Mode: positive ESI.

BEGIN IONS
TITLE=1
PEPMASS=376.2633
86.061 155 C4H8NO+
117.070 124 C9H9+
119.085 664 C9H11+
120.090 47
131.084 112
145.101 999 C11H13+
146.105 105
159.117 648 C12H15+
160.120 110
185.133 75 C14H17+
END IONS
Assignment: Ion C26H34NO+, likely [M+H]+ of C26H33NO; structure open. RT 450 s.

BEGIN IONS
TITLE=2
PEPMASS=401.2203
101.058 111
111.044 106 C6H7O2+
129.055 92 C6H9O3+
183.100 84
201.113 52 C10H17O4+
401.220 999 C20H33O8+ precursor
END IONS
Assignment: Composition C20H33O8+; not identified further. RT 330 s.

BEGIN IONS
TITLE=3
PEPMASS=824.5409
86.097 44 C5H12N+
146.981 385 C2H5NaO4P+
164.992 65 C2H7NaO5P+
184.073 605
185.074 46
478.334 34
551.505 108
573.486 178
574.490 45
649.510 36
697.478 342
698.483 132
756.470 49
756.550 999
757.556 390
758.559 96
773.534 34
782.544 29
END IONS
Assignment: Ion formula probably C43H80NNaO10P+. Another ion of the same compound would help confirm this. RT 528 s.

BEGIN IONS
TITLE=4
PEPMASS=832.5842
86.097 61 C5H12N+
146.981 352 C2H5NaO4P+
164.993 22
184.073 999
185.075 46
207.998 35
341.305 43 C21H41O3+
489.234 15
627.535 109
628.541 47
649.518 440
650.521 240
651.531 82
652.537 32
773.509 344 C43H75NaO8P+ loss of C3H9N
774.516 166 C43H76NaO8P+•
775.519 46
832.586 542 C46H84NNaO8P+ precursor
END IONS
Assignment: Ion formula probably C46H84NNaO8P+. RT 500 s.

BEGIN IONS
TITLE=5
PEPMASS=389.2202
138.091 8 C6H10N4+•
145.101 7 C11H13+
150.091 7 C7H10N4+•
199.148 6 C15H19+
304.169 13 C19H20N4+•
387.205 15
389.220 999 C21H25N8+ precursor
END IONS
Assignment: Ion formula probably C21H25N8+. A better scan would help confirm this. RT 324 s.

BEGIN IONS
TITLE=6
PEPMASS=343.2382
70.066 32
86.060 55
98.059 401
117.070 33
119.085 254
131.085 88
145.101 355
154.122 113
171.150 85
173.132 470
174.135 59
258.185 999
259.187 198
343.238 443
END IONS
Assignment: Candidate ion formulas, none certain: C21H31N2O2+ (88% of fragment height). The first would be C21H30N2O2 as [M+H]+. Under C21H31N2O2+: fragment formulas: 258.185 C17H24NO+, 173.132 C13H17+, 171.150 C9H19N2O+, 154.122 C9H16NO+, 145.101 C11H13+, 131.085 C10H11+, 119.085 C9H11+, 98.059 C5H8NO+, 86.060 C4H8NO+. RT 303 s.

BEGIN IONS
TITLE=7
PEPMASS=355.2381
86.060 173 C4H8NO+
98.060 133 C5H8NO+
98.097 185 C6H12N+
117.072 115
119.085 296 C9H11+
124.075 159 C7H10NO+
131.082 95 C5H11N2O2+
138.091 125 C8H12NO+
143.085 201 C11H11+
145.100 191 C11H13+
157.100 231 C12H13+
159.116 314 C12H15+
165.139 161 C10H17N2+
183.150 276 C10H19N2O+
185.133 999 C14H17+
270.185 904 C18H24NO+ loss of C4H7NO
271.193 202 C18H25NO+•
355.236 348 C22H31N2O2+ precursor
END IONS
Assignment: Ion formula probably C22H31N2O2+. RT 301 s.

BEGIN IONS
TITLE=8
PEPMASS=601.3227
98.061 47
101.060 89 C5H9O2+
111.043 342 C6H7O2+
124.076 55
129.054 668 C6H9O3+
130.057 71
147.065 204 C6H11O4+
183.102 364 C10H15O3+
197.132 39
201.111 999 C10H17O4+
202.113 73
255.160 136 C14H23O4+
256.167 53
311.144 45 C23H19O+
329.159 67 C16H25O7+
367.236 45
401.218 173 C20H33O8+
601.324 64 C30H49O12+ precursor
END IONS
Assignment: Likely (AA-BD)3 cyclic, O=C1CCCCC(=O)OCCCCOC(=O)CCCCC(=O)OCCCCOC(=O)CCCCC(=O)OCCCCO1 (C30H48O12, [M+H]+). RT 386 s.
Ranked candidates for C30H48O12 [M+H]+: (AA-BD)3 cyclic, O=C1CCCCC(=O)OCCCCOC(=O)CCCCC(=O)OCCCCOC(=O)CCCCC(=O)OCCCCO1 0.79 | something else 0.21

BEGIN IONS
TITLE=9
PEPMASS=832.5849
86.097 64 C5H12N+
146.981 384 C2H5NaO4P+
164.992 41 C2H7NaO5P+
184.073 999
185.075 59
207.999 36
341.305 46 C21H41O3+
489.240 26
627.534 123
628.540 55
649.517 550
650.521 277 C37H74NNaO4P+
651.533 117
652.534 42
773.510 444 C43H75NaO8P+ loss of C3H9N
774.514 237 C43H76NaO8P+•
775.514 60
832.583 783 C46H84NNaO8P+ precursor
END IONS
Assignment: Ion formula probably C46H84NNaO8P+. RT 505 s.

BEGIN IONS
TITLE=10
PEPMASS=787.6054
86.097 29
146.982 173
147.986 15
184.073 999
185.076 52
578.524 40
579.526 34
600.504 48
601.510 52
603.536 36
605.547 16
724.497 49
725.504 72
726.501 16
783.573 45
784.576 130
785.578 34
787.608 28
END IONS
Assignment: Ion formula probably C44H85NO8P+. Likely class: Glycerophospholipids. The selected precursor is its M+1 isotope peak. RT 534 s.

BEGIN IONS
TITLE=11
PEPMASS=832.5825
86.097 80 C5H12N+
146.981 506 C2H5NaO4P+
164.992 35 C2H7NaO5P+
184.073 484
185.077 30
341.304 64 C21H41O3+
489.235 35
627.537 145
628.541 62
649.518 710
650.521 354
651.528 92
652.534 21
773.510 602 C43H75NaO8P+ loss of C3H9N
774.513 313 C43H76NaO8P+•
775.518 78
776.522 22
832.583 999 C46H84NNaO8P+ precursor
END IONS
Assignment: Ion formula probably C46H84NNaO8P+. Likely class: Glycerophospholipids. RT 520 s.

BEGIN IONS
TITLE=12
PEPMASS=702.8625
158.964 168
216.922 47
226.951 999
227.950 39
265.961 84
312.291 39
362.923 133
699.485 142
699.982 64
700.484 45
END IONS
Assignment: Reads as salt cluster ion (C7H14O21P2Na9+). A better scan would help confirm this. RT 623 s.

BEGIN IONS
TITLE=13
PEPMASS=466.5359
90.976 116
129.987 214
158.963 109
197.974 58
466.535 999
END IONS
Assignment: Likely inorganic or metal-containing ion. RT 626 s.

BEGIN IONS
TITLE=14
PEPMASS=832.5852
86.097 20
125.000 12
146.982 116 C2H5NaO4P+
184.073 999
185.077 43
207.996 28
575.504 11
627.536 39
628.533 16
649.516 161
650.521 67
651.534 76
652.536 26
773.511 154 C43H75NaO8P+ loss of C3H9N
774.513 80
775.512 29
832.584 234 C46H84NNaO8P+ precursor
END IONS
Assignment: Ion formula probably C46H84NNaO8P+. RT 484 s.

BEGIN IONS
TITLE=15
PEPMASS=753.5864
86.097 59 C5H12N+
146.982 464 C2H5NaO4P+
164.992 40
184.073 999
361.275 85
551.504 181
552.510 61
570.520 197
571.524 53
573.486 188
574.490 57
613.557 60
614.557 30
694.515 225 C38H74NNaO6P+ loss of C3H9N
695.520 103
697.479 279
698.481 67
753.593 124 C41H83N2NaO6P+ precursor
END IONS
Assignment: Ion formula probably C41H83N2NaO6P+. RT 491 s.

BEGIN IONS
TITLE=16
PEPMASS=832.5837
86.097 105 C5H12N+
146.982 552 C2H5NaO4P+
164.992 39 C2H7NaO5P+
184.073 427
341.305 77 C21H41O3+
489.235 40
627.535 162
628.542 68
649.517 768
650.521 360
651.528 100
652.535 35
773.399 22
773.510 575 C43H75NaO8P+ loss of C3H9N
774.515 307 C43H76NaO8P+•
775.519 90
776.523 27
832.583 999 C46H84NNaO8P+ precursor
END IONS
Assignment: Ion formula probably C46H84NNaO8P+. Likely class: Glycerophospholipids. RT 551 s.

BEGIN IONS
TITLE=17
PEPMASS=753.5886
86.099 64
146.982 71 C2H5NaO4P+
184.073 999
361.276 58
362.277 47
389.302 26
392.292 31
570.520 264
571.483 39
571.527 66
613.557 45
614.561 29
694.516 222 C38H74NNaO6P+ loss of C3H9N
695.522 119
696.519 25
750.456 50
751.475 42
753.583 222 C41H83N2NaO6P+ precursor
END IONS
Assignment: Ion formula probably C41H83N2NaO6P+. Likely class: Sphingolipids. RT 459 s.

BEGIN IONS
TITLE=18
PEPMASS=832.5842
86.096 101 C5H12N+
146.981 530 C2H5NaO4P+
164.992 35 C2H7NaO5P+
184.073 540
185.076 26
341.305 73 C21H41O3+
489.233 37
627.534 149
628.539 55
629.544 21
649.517 728
650.521 377
651.525 99
773.510 601 C43H75NaO8P+ loss of C3H9N
774.514 303 C43H76NaO8P+•
775.516 85
776.520 21
832.584 999 C46H84NNaO8P+ precursor
END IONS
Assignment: Ion formula probably C46H84NNaO8P+. RT 518 s.

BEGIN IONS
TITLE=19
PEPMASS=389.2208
145.100 8 C11H13+
150.091 8
282.187 6
304.170 6 C19H20N4+•
389.220 999 C21H25N8+ precursor
END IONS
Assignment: Ion formula probably C21H25N8+. A better scan would help confirm this. RT 322 s.

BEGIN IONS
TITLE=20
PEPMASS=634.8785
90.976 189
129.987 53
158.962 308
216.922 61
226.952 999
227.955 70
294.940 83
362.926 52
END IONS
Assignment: Likely inorganic or metal-containing ion. RT 615 s.

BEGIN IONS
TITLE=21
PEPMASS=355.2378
98.060 432 C5H8NO+
112.074 67
119.085 71 C9H11+
124.075 945 C7H10NO+
125.080 69
129.069 176 C10H9+
131.085 114 C10H11+
138.090 77
143.085 141 C11H11+
145.100 80 C11H13+
156.092 62
157.102 351 C12H13+
159.117 822 C12H15+
160.119 90
185.132 999 C14H17+
186.135 134
270.183 114
355.238 127 C22H31N2O2+ precursor
END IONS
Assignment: Ion formula probably C22H31N2O2+. RT 306 s.

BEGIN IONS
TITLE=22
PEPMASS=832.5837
86.096 32
124.999 15
146.981 114 C2H5NaO4P+
184.073 999
185.076 50
207.997 32
341.306 14
627.535 32
628.538 26
649.517 147
650.519 57
651.535 64
652.536 18
773.511 108 C43H75NaO8P+ loss of C3H9N
774.514 61
775.516 16
832.584 193 C46H84NNaO8P+ precursor
END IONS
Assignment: Ion formula probably C46H84NNaO8P+. Likely class: Glycerophospholipids. RT 482 s.

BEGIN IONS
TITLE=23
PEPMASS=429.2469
83.049 54 C5H7O+
83.086 100 C6H11+
101.059 498 C5H9O2+
102.063 50
111.043 811 C6H7O2+
112.047 83
129.054 999 C6H9O3+
130.054 89
141.092 70 C8H13O2+
147.065 185 C6H11O4+
183.101 169 C10H15O3+
201.112 264 C10H17O4+
211.133 400 C12H19O3+
212.137 64
229.143 154 C12H21O4+
283.189 99 C16H27O4+
284.193 38
339.176 53
END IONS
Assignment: Ion C22H37O8+, likely [M+H]+ of C22H36O8; structure open. RT 368 s.
Ranked candidates for C22H36O8 [M+H]+: O=C1CCCCC(=O)OCCCCOC(=O)CCCCC(=O)OCCCCCCO1 (in silico) 0.07 | O=C1CCCCCCC(=O)OCCCCOC(=O)CCCCC(=O)OCCCCO1 (in silico) 0.05 | something else 0.88

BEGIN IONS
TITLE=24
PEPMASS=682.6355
184.075 55
283.263 169 C18H35O2+
297.280 667 C19H37O2+
298.279 162
311.294 999 C20H39O2+
312.297 226
679.461 75
682.633 596 C42H84NO5+ precursor
END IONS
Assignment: Ion formula probably C42H84NO5+. RT 540 s.
Ranked candidates for C42H83NO5 [M+H]+: CCCCCCCCCCCCCCCCCC(=O)OCCN(CCO)CCOC(=O)CCCCCCCCCCCCCCCCC 0.30 | something else 0.70

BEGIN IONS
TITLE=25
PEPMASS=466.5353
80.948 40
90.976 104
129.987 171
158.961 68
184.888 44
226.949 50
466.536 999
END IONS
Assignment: Likely inorganic or metal-containing ion. RT 629 s.

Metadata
Instrument: impact
Sample metadata: blank or medium control
Method: C18 RP-UHPLC positive maXis Impact
Keywords: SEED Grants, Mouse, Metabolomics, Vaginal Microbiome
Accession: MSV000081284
